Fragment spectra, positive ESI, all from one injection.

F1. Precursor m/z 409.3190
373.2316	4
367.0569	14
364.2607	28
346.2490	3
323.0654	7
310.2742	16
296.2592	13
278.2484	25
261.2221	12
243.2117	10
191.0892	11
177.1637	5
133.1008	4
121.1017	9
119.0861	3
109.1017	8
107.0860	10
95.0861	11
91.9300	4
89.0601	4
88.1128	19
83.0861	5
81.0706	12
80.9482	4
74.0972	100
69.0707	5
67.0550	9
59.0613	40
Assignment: Small ions: 121.1017 C9H13+, 109.1017 C8H13+, 107.0860 C8H11+, 95.0861 C7H11+, 88.1128 C5H14N+, 81.0706 C6H9+, 74.0972 C4H12N+, 67.0550 C5H7+, 59.0613 C2H7N2+. RT 1.2 min.

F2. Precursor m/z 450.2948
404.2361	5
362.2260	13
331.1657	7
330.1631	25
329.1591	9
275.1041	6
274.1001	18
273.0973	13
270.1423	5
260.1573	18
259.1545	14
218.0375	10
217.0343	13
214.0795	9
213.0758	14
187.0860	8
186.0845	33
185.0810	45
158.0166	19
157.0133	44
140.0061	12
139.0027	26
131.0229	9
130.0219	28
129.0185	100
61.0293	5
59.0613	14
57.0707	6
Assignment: Small ions: 61.0293 C2H5O2+, 59.0613 C2H7N2+, 57.0707 C4H9+. RT 1.3 min.

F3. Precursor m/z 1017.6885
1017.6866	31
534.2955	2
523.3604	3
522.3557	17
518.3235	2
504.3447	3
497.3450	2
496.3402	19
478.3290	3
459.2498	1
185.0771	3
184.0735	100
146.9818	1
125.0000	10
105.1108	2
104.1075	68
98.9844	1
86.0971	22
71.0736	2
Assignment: Small ions: 104.1075 C5H14NO+, 86.0971 C5H12N+. Possible markers: 104.1075 (choline). RT 1.5 min.

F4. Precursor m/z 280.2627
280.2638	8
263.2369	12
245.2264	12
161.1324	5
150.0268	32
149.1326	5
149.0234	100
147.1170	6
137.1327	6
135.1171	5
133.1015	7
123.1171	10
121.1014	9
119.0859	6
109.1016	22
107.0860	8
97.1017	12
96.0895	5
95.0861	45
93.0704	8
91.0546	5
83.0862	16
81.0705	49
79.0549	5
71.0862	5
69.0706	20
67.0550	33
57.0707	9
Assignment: Composition C18H34NO+; not identified further. RT 1.7 min.
Annotated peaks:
m/z 57.0707 C4H9+
m/z 67.0550 C5H7+
m/z 69.0706 C5H9+
m/z 71.0862 C5H11+
m/z 79.0549 C6H7+
m/z 81.0705 C6H9+ (C12H25NO lost)
m/z 83.0862 C6H11+ (C12H23NO lost)
m/z 91.0546 C7H7+ (C11H27NO lost)
m/z 93.0704 C7H9+ (C11H25NO lost)
m/z 95.0861 C7H11+ (C11H23NO lost)
m/z 97.1017 C7H13+ (C11H21NO lost)
m/z 107.0860 C8H11+ (C10H23NO lost)
m/z 109.1016 C8H13+ (C10H21NO lost)
m/z 119.0859 C9H11+ (C9H23NO lost)
m/z 121.1014 C9H13+ (C9H21NO lost)
m/z 123.1171 C9H15+ (C9H19NO lost)
m/z 133.1015 C10H13+ (C8H21NO lost)
m/z 135.1171 C10H15+ (C8H19NO lost)
m/z 137.1327 C10H17+ (C8H17NO lost)
m/z 147.1170 C11H15+ (C7H19NO lost)
m/z 149.1326 C11H17+ (C7H17NO lost)
m/z 245.2264 C18H29+ (H2O + NH3 lost)
m/z 263.2369 C18H31O+ (NH3 lost)
m/z 280.2638 precursor

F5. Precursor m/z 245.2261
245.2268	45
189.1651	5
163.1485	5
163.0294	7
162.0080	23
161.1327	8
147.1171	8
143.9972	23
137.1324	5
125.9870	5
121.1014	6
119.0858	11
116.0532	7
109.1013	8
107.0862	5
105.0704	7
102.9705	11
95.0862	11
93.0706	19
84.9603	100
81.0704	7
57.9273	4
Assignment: Composition C18H29+; not identified further. This ion alone may not settle the call. Some main peaks are unassigned, so the spectrum may be mixed. RT 1.8 min.

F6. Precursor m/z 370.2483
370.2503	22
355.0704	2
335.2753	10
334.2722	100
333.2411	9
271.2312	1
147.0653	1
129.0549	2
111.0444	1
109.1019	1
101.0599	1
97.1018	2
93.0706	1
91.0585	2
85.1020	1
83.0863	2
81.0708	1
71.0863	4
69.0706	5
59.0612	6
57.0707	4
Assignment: Losses from the precursor: HCl to 334.2722. Small ions: 59.0612 C2H7N2+. RT 1.8 min.

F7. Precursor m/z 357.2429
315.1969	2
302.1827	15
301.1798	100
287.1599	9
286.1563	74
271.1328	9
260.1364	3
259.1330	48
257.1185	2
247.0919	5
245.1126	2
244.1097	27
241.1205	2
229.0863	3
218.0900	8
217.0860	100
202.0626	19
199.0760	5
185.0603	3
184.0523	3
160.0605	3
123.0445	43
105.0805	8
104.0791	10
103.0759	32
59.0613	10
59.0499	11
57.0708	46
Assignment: Ion formula probably C23H33O3+. RT 2.5 min.
Annotated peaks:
m/z 57.0708 C4H9+
m/z 59.0499 C3H7O+
m/z 103.0759 C5H11O2+
m/z 123.0445 C7H7O2+
m/z 199.0760 C13H11O2+ (C10H22O lost)
m/z 202.0626 C12H10O3+•
m/z 217.0860 C13H13O3+ (C10H20 lost)
m/z 244.1097 C15H16O3+•
m/z 259.1330 C16H19O3+ (C7H14 lost)
m/z 271.1328 C17H19O3+ (C6H14 lost)
m/z 286.1563 C18H22O3+•
m/z 301.1798 C19H25O3+ (C4H8 lost)

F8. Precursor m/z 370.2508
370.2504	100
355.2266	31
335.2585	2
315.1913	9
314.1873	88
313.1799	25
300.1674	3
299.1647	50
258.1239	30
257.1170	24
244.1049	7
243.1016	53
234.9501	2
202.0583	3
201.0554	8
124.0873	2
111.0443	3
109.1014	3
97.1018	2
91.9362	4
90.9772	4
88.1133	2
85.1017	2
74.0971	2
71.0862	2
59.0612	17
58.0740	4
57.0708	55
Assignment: Small ions: 59.0612 C2H7N2+, 57.0708 C4H9+. RT 2.7 min.

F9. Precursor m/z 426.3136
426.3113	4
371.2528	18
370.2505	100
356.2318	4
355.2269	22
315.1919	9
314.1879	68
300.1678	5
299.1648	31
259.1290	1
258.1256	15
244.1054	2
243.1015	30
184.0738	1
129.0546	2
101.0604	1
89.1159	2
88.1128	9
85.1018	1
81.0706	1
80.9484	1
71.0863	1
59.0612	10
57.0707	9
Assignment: Losses from the precursor: C4H8 to 370.2505. Small ions: 88.1128 C5H14N+, 59.0612 C2H7N2+, 57.0707 C4H9+. RT 2.7 min.

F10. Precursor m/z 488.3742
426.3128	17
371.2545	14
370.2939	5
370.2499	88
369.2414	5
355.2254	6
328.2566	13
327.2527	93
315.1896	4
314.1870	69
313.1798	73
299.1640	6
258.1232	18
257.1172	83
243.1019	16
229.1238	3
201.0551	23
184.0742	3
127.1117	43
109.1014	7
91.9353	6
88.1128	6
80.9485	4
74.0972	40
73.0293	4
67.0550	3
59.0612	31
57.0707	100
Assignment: Small ions: 109.1014 C8H13+, 88.1128 C5H14N+, 74.0972 C4H12N+, 59.0612 C2H7N2+, 57.0707 C4H9+. RT 2.8 min.

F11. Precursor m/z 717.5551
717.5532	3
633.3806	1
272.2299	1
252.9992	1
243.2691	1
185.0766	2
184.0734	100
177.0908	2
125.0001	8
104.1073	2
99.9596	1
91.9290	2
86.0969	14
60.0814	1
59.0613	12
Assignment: Ion formula probably C39H78N2O7P+. RT 3.5 min.
Annotated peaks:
m/z 59.0613 C2H7N2+
m/z 86.0969 C5H12N+
m/z 125.0001 C2H6O4P+
m/z 717.5532 precursor

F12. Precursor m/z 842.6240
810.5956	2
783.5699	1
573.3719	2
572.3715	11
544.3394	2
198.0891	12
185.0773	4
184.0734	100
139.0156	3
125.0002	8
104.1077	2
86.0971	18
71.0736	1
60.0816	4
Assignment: Ion formula probably C47H89NO9P+. RT 6.8 min.
Annotated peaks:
m/z 86.0971 C5H12N+
m/z 125.0002 C2H6O4P+
m/z 198.0891 C6H17NO4P+
m/z 572.3715 C30H55NO7P+

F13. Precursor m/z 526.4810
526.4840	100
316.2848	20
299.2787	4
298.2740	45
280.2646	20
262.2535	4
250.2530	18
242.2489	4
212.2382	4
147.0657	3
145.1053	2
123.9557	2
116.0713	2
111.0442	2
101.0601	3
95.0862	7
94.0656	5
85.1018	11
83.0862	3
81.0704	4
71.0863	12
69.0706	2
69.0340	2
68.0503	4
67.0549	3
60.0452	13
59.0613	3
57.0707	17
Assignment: Composition C32H64NO4+; not identified further. A better scan would help confirm this. RT 6.8 min.
Annotated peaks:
m/z 57.0707 C4H9+
m/z 60.0452 C2H6NO+
m/z 67.0549 C5H7+
m/z 68.0503 C4H6N+
m/z 69.0340 C4H5O+
m/z 69.0706 C5H9+
m/z 71.0863 C5H11+
m/z 81.0704 C6H9+
m/z 83.0862 C6H11+
m/z 85.1018 C6H13+
m/z 94.0656 C6H8N+
m/z 95.0862 C7H11+
m/z 101.0601 C5H9O2+
m/z 111.0442 C6H7O2+
m/z 116.0713 C5H10NO2+
m/z 147.0657 C6H11O4+
m/z 212.2382 C14H30N+
m/z 242.2489 C15H32NO+
m/z 250.2530 C17H32N+
m/z 262.2535 C18H32N+
m/z 280.2646 C18H34NO+
m/z 298.2740 C18H36NO2+
m/z 316.2848 C18H38NO3+
m/z 526.4840 precursor

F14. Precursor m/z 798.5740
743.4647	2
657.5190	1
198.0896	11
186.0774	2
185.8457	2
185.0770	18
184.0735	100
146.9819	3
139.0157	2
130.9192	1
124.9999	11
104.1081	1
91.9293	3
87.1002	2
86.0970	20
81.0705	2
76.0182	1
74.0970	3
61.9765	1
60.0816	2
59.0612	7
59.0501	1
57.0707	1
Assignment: Small ions: 86.0970 C5H12N+, 59.0612 C2H7N2+. RT 8.1 min.

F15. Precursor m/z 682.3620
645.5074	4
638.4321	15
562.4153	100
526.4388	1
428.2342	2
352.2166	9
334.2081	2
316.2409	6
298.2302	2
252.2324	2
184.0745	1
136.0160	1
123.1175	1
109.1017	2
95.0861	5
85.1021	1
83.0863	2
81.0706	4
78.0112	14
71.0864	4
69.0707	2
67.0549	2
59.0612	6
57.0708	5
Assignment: Small ions: 95.0861 C7H11+, 59.0612 C2H7N2+, 57.0708 C4H9+. RT 8.2 min.

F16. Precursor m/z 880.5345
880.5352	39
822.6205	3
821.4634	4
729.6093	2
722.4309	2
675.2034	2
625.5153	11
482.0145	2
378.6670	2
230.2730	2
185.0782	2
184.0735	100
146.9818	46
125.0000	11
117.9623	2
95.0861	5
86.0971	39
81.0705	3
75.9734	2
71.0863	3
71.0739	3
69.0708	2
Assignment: Small ions: 95.0861 C7H11+, 86.0971 C5H12N+. RT 9.6 min.

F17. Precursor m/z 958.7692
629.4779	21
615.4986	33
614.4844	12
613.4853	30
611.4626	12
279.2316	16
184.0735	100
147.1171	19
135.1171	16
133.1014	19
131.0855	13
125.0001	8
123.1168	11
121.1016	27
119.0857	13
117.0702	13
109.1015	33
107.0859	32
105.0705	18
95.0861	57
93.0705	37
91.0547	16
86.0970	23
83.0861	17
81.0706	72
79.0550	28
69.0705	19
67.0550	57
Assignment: Small ions: 147.1171 C11H15+, 135.1171 C10H15+, 133.1014 C10H13+, 123.1168 C9H15+, 121.1016 C9H13+, 119.0857 C9H11+, 117.0702 C9H9+, 109.1015 C8H13+, 107.0859 C8H11+, 105.0705 C8H9+, 95.0861 C7H11+, 93.0705 C7H9+, 91.0547 C7H7+, 86.0970 C5H12N+, 83.0861 C6H11+, 81.0706 C6H9+, 79.0550 C6H7+, 69.0705 C5H9+, 67.0550 C5H7+. Possible markers: 91.0547 (benzyl or tropylium). RT 10.4 min.

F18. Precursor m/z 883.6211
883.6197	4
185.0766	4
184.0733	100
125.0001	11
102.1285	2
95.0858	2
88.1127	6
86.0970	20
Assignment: Small ions: 88.1127 C5H14N+, 86.0970 C5H12N+. RT 10.7 min.

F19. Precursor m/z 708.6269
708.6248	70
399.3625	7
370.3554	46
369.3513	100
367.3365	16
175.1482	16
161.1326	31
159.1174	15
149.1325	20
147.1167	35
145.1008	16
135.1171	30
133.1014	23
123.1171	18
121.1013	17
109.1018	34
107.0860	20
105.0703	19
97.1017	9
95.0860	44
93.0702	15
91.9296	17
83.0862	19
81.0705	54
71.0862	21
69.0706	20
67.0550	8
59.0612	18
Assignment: Small ions: 161.1326 C12H17+, 159.1174 C12H15+, 135.1171 C10H15+, 133.1014 C10H13+, 123.1171 C9H15+, 121.1013 C9H13+, 109.1018 C8H13+, 107.0860 C8H11+, 105.0703 C8H9+, 97.1017 C7H13+, 95.0860 C7H11+, 93.0702 C7H9+, 83.0862 C6H11+, 81.0705 C6H9+, 71.0862 C5H11+, 69.0706 C5H9+, 67.0550 C5H7+, 59.0612 C2H7N2+. RT 12.0 min.

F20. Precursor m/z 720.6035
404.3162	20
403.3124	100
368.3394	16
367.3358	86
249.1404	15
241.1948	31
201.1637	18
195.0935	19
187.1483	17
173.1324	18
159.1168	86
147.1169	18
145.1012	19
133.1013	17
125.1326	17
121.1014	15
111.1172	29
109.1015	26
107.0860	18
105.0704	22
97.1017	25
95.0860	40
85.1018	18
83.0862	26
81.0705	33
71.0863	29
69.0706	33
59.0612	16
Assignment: Small ions: 147.1169 C11H15+, 133.1013 C10H13+, 125.1326 C9H17+, 121.1014 C9H13+, 111.1172 C8H15+, 109.1015 C8H13+, 107.0860 C8H11+, 105.0704 C8H9+, 97.1017 C7H13+, 95.0860 C7H11+, 85.1018 C6H13+, 83.0862 C6H11+, 81.0705 C6H9+, 71.0863 C5H11+, 69.0706 C5H9+, 59.0612 C2H7N2+. Tentative formulas, best first: C44H83NO4P+ (100% of fragment height). RT 12.8 min.

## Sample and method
Sample origin: Homo sapiens
Sample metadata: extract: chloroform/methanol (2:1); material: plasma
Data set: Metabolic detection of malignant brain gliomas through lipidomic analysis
